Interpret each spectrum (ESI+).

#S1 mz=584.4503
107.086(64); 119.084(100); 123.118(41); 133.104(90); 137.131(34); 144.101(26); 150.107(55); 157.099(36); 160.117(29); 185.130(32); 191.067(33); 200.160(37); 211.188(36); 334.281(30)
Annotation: Low-mass fragments fit 107.086 C8H11+. No confident formula. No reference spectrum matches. Eluted at 16.0 min.

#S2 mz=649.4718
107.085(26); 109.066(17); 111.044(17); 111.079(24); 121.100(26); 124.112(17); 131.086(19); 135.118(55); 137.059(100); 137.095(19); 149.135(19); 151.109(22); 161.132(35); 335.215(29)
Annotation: Low-mass fragments fit 135.118 C10H15+, 131.086 C10H11+, 124.112 C8H14N+, 109.066 C7H9O+. No confident formula. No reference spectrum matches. Eluted at 16.0 min.

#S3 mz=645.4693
109.101(91) C8H13+; 111.116(49) C8H15+; 119.084(84) C9H11+; 121.099(89); 123.117(50) C9H15+; 125.093(41) C6H14NaO+; 131.083(50); 137.095(51) C9H13O+; 139.110(38) C7H16NaO+; 149.131(52) C11H17+; 151.111(100) C10H15O+; 179.143(64) C12H19O+; 203.178(64) C15H23+; 339.287(52)
Annotation: Ion formula probably C37H66NaO7+. Another ion of the same compound would help confirm this. Eluted at 16.0 min.

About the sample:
Species: Oldenlandia diffusa
Instrument: 6545 Q-TOF LC/MS
Preparation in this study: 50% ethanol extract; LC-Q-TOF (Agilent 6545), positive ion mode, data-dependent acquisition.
Sample: extract: 50% ethanol; material: herbal medicine (traditional Chinese medicine) extract
Project: TCM BHSSC 50% EtOH extract Positive ion data
